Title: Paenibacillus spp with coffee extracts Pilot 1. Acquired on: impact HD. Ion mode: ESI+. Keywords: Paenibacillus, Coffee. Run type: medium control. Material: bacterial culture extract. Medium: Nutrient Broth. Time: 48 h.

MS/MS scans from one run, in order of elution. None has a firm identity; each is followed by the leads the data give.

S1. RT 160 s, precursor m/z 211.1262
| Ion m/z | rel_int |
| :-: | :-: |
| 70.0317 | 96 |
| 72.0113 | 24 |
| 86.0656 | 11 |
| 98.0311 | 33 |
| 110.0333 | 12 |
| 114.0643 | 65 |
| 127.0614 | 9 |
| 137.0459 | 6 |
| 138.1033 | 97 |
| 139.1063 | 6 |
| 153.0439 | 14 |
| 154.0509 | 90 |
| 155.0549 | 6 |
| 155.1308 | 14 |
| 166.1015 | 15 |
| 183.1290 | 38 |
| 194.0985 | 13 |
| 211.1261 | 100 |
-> Precursor loses NH3 to 194.0985. Formula: undetermined. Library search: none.

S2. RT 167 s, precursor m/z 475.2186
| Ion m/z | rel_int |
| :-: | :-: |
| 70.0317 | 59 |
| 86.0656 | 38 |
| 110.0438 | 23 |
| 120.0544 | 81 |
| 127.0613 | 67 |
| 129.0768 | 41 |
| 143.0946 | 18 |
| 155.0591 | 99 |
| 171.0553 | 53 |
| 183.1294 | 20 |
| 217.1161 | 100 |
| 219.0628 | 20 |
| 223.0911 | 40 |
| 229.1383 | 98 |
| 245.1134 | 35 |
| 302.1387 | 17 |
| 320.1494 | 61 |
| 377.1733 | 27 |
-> Formula: undetermined. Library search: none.

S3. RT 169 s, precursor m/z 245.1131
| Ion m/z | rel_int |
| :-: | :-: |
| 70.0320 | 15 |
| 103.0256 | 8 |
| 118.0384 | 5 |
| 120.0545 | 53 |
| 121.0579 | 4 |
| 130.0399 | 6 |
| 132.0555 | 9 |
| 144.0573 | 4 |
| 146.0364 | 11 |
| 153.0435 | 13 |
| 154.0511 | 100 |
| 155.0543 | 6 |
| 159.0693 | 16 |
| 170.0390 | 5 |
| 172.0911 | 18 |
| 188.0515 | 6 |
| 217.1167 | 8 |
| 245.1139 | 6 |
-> Small ions: 132.0555 C7H6N3+, 130.0399 C7H4N3+. Formula: undetermined. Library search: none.

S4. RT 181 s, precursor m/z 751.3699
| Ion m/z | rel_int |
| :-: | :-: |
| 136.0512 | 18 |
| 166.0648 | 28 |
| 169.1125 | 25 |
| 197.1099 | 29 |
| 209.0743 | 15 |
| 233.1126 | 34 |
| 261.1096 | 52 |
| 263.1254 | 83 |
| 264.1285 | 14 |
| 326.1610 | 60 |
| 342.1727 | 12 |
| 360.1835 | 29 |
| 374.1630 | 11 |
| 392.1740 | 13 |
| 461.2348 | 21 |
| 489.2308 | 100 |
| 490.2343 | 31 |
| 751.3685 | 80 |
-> Tentative composition C38H51N6O10+. The call may need more than this one scan. Estimated probability 0.60.
Fragment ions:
  136.0512 C6H6N3O+
  166.0648 C12H8N+
  233.1126 C9H17N2O5+
  261.1096 C11H13N6O2+
  263.1254 C11H15N6O2+
  461.2348 C18H33N6O8+
  489.2308 C19H33N6O9+
  751.3685 C38H51N6O10+ precursor
Chance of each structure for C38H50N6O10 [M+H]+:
  CC(C)C(NC(=O)C1CCCN1C(=O)C(N)Cc1ccc(O)cc1)C(=O)NC(CCC(=O)O)C(=O)N1CCCC1C(=O)NC(Cc1ccccc1)C(=O)O, p=0.42
  something else, p=0.58

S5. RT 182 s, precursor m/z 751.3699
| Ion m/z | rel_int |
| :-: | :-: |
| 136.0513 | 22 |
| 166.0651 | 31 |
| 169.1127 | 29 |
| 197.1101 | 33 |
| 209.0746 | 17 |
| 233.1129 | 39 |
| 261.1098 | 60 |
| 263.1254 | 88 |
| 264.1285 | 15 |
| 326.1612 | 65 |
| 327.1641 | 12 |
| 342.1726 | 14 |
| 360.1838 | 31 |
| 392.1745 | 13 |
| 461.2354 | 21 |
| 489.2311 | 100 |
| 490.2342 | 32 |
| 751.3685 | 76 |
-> Tentative composition C38H51N6O10+. The call may need more than this one scan. Estimated probability 0.61.
Fragment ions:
  136.0513 C6H6N3O+
  166.0651 C12H8N+
  233.1129 C9H17N2O5+
  261.1098 C11H13N6O2+
  263.1254 C11H15N6O2+
  461.2354 C18H33N6O8+
  489.2311 C19H33N6O9+
  751.3685 C38H51N6O10+ precursor
Chance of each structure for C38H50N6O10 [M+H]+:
  CC(C)C(NC(=O)C1CCCN1C(=O)C(N)Cc1ccc(O)cc1)C(=O)NC(CCC(=O)O)C(=O)N1CCCC1C(=O)NC(Cc1ccccc1)C(=O)O, p=0.42
  something else, p=0.58

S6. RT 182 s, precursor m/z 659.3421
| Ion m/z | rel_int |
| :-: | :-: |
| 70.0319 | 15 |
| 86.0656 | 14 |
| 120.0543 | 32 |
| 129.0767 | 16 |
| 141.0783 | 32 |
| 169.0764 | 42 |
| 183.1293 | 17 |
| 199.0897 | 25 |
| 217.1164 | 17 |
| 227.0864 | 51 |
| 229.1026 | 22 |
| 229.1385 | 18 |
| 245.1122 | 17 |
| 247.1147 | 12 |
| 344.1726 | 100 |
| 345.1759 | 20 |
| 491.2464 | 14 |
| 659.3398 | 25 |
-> Tentative composition C32H47N6O9+. The call may need more than this one scan. Estimated probability 0.76.
Fragment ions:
  129.0767 C4H9N4O+
  169.0764 C11H9N2+
  229.1026 C6H17N2O7+
  247.1147 C7H15N6O4+
  344.1726 C17H22N5O3+
  491.2464 C19H35N6O9+
  659.3398 C32H47N6O9+ precursor
Chance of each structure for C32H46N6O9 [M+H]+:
  CC(N)C(=O)N1CCCC1C(=O)NC(Cc1ccccc1)C(=O)N1CCCC1C(=O)NC(CCC(=O)O)C(=O)NC(C(=O)O)C(C)C (in silico), p=0.17
  something else, p=0.83

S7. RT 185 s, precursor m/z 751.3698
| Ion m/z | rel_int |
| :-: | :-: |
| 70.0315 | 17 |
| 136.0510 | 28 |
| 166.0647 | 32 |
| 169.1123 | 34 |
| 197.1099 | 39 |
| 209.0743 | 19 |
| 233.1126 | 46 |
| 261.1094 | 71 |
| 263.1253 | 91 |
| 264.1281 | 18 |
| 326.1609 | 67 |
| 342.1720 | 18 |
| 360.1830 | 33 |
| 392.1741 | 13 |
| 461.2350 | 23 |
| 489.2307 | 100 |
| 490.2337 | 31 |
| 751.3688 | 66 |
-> Tentative composition C38H51N6O10+. The call may need more than this one scan. Estimated probability 0.59.
Fragment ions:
  136.0510 C6H6N3O+
  166.0647 C12H8N+
  233.1126 C9H17N2O5+
  263.1253 C11H15N6O2+
  342.1720 C21H20N5+
  461.2350 C18H33N6O8+
  489.2307 C19H33N6O9+
  751.3688 C38H51N6O10+ precursor
Chance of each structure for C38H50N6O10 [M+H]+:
  CC(C)C(NC(=O)C1CCCN1C(=O)C(N)Cc1ccc(O)cc1)C(=O)NC(CCC(=O)O)C(=O)N1CCCC1C(=O)NC(Cc1ccccc1)C(=O)O, p=0.42
  something else, p=0.58

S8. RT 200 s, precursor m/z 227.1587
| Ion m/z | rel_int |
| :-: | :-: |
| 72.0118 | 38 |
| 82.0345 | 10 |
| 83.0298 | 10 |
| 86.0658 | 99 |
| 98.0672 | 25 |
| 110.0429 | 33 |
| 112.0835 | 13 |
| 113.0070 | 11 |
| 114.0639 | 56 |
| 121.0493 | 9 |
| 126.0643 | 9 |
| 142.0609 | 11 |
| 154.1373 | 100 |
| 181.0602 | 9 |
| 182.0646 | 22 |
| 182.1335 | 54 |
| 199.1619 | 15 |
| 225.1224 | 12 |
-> Formula: undetermined. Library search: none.

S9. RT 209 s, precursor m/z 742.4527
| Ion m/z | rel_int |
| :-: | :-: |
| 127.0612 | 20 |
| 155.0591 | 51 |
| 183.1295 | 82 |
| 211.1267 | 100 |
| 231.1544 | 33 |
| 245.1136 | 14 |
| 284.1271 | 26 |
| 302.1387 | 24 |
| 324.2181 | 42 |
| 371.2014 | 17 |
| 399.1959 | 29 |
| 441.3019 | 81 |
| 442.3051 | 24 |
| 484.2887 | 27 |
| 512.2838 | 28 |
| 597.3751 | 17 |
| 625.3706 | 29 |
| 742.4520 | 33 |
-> Tentative composition C38H60N7O8+. The call may need more than this one scan. Estimated probability 0.51.
Fragment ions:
  127.0612 C4H7N4O+
  284.1271 C17H18NO3+
  371.2014 C26H27O2+
  399.1959 C27H27O3+
  512.2838 C22H38N7O7+
  597.3751 C32H49N6O5+
  742.4520 C38H60N7O8+ precursor
Chance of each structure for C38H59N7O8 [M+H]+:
  CCC(C)C(NC(=O)C(NC(=O)C1CCCN1C(=O)C(Cc1ccccc1)NC(=O)C1CCCN1C(=O)CN)C(C)CC)C(=O)NC(C(=O)O)C(C)C, p=0.11
  CCC(C)C(NC(=O)C1CCCN1C(=O)C(Cc1ccccc1)NC(=O)C1CCCN1C(=O)CN)C(=O)NC(CC(C)C)C(=O)NC(C(=O)O)C(C)C, p=0.06
  something else, p=0.83

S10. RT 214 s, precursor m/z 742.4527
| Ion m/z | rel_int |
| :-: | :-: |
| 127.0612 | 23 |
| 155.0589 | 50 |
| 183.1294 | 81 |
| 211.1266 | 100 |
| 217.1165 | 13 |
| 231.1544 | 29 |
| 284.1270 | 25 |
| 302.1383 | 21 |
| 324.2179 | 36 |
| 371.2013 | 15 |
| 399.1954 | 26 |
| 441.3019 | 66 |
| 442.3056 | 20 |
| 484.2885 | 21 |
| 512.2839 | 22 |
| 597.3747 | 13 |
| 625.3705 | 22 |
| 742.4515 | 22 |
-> Tentative composition C38H60N7O8+. The call may need more than this one scan. Estimated probability 0.51.
Fragment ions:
  127.0612 C4H7N4O+
  302.1383 C17H20NO4+
  371.2013 C26H27O2+
  399.1954 C27H27O3+
  512.2839 C22H38N7O7+
  597.3747 C32H49N6O5+
  742.4515 C38H60N7O8+ precursor
Chance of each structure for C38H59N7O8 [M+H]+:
  CCC(C)C(NC(=O)C(NC(=O)C1CCCN1C(=O)C(Cc1ccccc1)NC(=O)C1CCCN1C(=O)CN)C(C)CC)C(=O)NC(C(=O)O)C(C)C, p=0.11
  CCC(C)C(NC(=O)C1CCCN1C(=O)C(Cc1ccccc1)NC(=O)C1CCCN1C(=O)CN)C(=O)NC(CC(C)C)C(=O)NC(C(=O)O)C(C)C, p=0.06
  something else, p=0.83

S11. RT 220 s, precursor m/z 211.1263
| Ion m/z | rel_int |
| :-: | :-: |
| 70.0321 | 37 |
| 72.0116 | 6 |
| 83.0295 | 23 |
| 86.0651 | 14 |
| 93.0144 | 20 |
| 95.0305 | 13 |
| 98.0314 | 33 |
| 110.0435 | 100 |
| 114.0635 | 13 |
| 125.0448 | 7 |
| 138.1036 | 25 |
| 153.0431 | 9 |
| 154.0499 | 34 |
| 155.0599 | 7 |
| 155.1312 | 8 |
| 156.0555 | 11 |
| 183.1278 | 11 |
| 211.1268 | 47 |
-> Formula: undetermined. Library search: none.

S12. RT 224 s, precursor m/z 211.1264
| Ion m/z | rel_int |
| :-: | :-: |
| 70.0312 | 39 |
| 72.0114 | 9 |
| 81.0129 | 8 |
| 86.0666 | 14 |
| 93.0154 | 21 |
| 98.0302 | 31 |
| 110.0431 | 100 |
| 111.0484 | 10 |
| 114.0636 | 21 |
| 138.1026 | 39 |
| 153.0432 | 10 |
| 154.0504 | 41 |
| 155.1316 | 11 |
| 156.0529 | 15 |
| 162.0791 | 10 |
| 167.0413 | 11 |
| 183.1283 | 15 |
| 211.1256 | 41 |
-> Formula: undetermined. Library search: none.

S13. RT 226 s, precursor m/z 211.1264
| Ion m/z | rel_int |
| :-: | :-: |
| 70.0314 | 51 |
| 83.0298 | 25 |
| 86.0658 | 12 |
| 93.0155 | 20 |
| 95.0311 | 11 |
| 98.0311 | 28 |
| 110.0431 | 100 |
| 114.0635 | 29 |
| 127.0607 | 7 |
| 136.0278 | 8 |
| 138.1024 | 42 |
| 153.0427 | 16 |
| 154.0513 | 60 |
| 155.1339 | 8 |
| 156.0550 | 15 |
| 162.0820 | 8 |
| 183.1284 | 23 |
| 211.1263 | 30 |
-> Formula: undetermined. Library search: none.

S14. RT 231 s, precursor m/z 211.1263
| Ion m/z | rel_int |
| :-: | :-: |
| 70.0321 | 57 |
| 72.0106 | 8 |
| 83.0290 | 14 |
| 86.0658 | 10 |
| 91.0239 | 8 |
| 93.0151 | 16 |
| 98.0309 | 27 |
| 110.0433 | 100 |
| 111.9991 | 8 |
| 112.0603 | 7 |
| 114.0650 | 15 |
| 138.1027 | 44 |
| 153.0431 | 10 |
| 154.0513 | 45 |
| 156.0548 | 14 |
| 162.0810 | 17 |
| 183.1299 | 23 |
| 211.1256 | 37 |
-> Precursor loses CO to 183.1299. Formula: undetermined. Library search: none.

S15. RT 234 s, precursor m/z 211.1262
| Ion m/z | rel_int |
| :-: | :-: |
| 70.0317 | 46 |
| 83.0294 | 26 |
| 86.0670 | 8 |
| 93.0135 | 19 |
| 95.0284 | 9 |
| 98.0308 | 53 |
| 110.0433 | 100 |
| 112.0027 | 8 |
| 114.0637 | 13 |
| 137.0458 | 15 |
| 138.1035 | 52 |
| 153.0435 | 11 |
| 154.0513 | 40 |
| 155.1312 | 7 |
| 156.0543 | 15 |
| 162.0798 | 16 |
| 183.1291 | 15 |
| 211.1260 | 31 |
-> Formula: undetermined. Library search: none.

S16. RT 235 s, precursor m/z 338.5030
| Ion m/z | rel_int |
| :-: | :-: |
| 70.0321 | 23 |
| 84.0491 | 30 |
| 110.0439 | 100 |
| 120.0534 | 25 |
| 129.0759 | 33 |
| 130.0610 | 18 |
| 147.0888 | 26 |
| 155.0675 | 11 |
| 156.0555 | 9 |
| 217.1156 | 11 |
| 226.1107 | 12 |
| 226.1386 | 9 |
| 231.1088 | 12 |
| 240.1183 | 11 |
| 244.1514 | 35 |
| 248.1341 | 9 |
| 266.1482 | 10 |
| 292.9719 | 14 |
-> Formula: undetermined. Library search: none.

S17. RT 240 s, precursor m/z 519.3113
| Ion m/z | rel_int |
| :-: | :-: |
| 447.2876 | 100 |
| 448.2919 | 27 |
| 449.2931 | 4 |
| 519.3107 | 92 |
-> Tentative composition C31H44NaO5+. This scan alone may not settle the call. Estimated probability 0.57.

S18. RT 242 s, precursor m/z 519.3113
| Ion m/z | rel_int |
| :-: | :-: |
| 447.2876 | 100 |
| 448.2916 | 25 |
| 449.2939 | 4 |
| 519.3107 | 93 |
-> Tentative composition C31H44NaO5+. This scan alone may not settle the call. Estimated probability 0.70.

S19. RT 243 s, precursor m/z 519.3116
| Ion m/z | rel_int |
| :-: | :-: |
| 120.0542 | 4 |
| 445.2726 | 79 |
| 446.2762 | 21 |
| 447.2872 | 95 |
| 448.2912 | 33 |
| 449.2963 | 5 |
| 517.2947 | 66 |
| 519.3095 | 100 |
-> Tentative composition C31H44NaO5+. This scan alone may not settle the call. Estimated probability 0.70.

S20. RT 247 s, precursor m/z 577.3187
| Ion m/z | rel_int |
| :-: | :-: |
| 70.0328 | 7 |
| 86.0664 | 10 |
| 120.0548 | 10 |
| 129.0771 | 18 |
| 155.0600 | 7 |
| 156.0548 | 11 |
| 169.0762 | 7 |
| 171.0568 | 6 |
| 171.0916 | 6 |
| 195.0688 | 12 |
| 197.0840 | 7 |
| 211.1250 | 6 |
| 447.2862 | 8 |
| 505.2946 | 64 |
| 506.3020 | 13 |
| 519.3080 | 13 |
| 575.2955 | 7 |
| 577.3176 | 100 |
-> Small ions: 171.0916 C11H11N2+, 156.0548 C9H6N3+. Formula: undetermined. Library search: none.

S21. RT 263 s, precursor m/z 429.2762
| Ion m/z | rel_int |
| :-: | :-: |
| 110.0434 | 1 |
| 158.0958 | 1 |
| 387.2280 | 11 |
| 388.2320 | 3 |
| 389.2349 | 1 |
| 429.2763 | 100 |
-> Tentative composition C25H37N2O4+. Estimated probability 0.60.
Fragment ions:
  158.0958 C11H12N+
  387.2280 C22H31N2O4+ (loss of C3H6)
  429.2763 C25H37N2O4+ precursor

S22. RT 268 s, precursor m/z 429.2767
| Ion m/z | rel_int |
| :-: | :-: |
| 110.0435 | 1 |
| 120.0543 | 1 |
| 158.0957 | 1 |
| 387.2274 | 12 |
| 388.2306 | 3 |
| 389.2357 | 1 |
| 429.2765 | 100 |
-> Tentative composition C25H37N2O4+. Estimated probability 0.60.
Fragment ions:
  158.0957 C11H12N+
  387.2274 C22H31N2O4+ (loss of C3H6)
  429.2765 C25H37N2O4+ precursor

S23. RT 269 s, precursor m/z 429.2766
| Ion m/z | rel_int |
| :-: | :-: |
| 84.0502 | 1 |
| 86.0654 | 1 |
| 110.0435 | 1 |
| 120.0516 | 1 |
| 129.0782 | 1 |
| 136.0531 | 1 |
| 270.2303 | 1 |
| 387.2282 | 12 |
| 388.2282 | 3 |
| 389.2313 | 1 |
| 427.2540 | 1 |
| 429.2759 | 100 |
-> Tentative composition C25H37N2O4+. Estimated probability 0.60.
Fragment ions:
  387.2282 C22H31N2O4+ (loss of C3H6)
  429.2759 C25H37N2O4+ precursor

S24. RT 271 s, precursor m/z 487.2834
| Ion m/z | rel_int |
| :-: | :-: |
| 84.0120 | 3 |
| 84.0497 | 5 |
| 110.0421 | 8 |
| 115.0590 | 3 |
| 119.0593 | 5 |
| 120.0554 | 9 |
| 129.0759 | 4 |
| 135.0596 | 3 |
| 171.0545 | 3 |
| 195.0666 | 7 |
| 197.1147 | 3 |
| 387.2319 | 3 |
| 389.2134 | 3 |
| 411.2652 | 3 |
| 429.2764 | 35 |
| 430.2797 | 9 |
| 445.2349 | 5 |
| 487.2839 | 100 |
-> Precursor loses C3H6 to 445.2349. Small ions: 120.0554 C6H6N3+. Formula: undetermined. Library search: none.

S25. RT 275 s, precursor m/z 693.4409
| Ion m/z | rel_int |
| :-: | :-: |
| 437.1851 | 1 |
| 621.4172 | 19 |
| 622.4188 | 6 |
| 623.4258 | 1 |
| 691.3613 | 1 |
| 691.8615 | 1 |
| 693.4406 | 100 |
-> Likely CCCCCCCCCCOCCOCCOCCOCCOCCOCCOCCOCCOCCOCCOCCC(=O)O or a close isomer (C33H66O13, [M+Na]+). Estimated probability 0.71.
Fragment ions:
  621.4172 C30H62NaO11+ (loss of C3H4O2)
  693.4406 C33H66NaO13+ precursor
